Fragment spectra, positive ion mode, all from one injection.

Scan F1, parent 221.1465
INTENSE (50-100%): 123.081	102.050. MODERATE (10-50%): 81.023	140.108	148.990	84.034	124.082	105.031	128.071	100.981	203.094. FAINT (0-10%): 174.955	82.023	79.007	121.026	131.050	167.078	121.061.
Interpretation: Not annotated. Observed at 2.0 min.

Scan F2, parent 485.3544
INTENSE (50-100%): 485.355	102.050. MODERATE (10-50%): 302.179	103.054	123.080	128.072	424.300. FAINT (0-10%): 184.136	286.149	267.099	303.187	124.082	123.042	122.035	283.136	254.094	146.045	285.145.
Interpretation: Low-mass fragments fit 146.045 C5H8NO4+, 123.080 C8H11O+, 122.035 C5H4N3O+. Observed at 2.0 min.

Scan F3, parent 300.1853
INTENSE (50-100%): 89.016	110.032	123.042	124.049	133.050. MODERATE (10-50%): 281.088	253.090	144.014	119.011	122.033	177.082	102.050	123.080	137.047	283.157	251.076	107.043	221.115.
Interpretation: No annotation. Observed at 2.1 min.

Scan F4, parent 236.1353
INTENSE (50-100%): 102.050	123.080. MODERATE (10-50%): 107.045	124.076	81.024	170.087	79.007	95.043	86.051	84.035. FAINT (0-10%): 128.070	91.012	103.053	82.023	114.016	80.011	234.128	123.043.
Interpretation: Low-mass fragments fit 128.070 C6H10NO2+, 124.076 C7H10NO+. Observed at 2.1 min.

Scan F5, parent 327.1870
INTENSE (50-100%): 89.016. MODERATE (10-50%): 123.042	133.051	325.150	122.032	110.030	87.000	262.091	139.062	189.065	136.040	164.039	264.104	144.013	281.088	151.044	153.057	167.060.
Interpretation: Low-mass fragments fit 139.062 C5H7N4O+. Observed at 2.2 min.

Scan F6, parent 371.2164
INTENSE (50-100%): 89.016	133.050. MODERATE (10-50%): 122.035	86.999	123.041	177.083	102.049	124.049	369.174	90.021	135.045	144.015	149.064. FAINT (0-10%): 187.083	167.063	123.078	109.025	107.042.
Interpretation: Low-mass fragments fit 122.035 C5H4N3O+. Observed at 2.3 min.

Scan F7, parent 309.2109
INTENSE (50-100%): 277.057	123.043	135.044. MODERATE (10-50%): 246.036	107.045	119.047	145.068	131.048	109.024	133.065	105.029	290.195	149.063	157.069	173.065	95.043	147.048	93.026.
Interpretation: No annotation. Observed at 2.6 min.

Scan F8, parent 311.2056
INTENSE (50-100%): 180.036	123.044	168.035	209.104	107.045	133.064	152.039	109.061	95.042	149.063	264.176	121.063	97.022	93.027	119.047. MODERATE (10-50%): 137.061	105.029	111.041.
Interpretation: No annotation. Observed at 2.9 min.

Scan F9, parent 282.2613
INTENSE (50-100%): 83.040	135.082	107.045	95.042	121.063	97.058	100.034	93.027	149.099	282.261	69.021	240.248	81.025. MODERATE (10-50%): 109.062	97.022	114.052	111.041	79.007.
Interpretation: No confident match or formula. Observed at 3.9 min.

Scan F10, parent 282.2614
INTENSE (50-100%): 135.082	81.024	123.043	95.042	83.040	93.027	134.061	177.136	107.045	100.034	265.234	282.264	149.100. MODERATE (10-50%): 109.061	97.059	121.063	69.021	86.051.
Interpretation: Precursor loses NH3 to 265.234. Observed at 4.0 min.

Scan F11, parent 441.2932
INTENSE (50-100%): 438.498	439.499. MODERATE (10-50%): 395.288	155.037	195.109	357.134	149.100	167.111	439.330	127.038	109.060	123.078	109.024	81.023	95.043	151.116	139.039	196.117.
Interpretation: Low-mass fragments fit 139.039 C7H7O3+. Observed at 4.2 min.

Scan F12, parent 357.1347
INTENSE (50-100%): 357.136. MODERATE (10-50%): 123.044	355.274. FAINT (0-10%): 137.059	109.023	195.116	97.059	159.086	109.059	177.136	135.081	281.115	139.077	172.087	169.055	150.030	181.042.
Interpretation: Low-mass fragments fit 150.030 C6H4N3O2+, 135.081 C9H11O+. Observed at 4.5 min.

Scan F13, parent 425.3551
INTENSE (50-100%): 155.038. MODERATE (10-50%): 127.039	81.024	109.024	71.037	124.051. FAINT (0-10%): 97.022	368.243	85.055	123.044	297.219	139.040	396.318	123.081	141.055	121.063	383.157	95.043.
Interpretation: Low-mass fragments fit 127.039 C6H7O3+. Observed at 4.9 min.

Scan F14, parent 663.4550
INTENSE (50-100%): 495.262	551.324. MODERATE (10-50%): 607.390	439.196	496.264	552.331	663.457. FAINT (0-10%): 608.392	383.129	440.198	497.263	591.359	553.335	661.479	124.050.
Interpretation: Composition C42H64O4P+; not identified further. This scan alone may not settle the call. Observed at 5.0 min.

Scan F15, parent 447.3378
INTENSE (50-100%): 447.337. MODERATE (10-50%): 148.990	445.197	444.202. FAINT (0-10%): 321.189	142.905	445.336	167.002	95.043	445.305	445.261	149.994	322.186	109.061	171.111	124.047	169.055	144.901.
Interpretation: No confident match or formula. Observed at 5.1 min.

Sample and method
MS platform: impact HD
Run details: material: culture supernatant (exometabolome); run type: medium control; extract: methanol; C18 solid phase extraction
Dataset: Pseudo-nitzschia multistriata
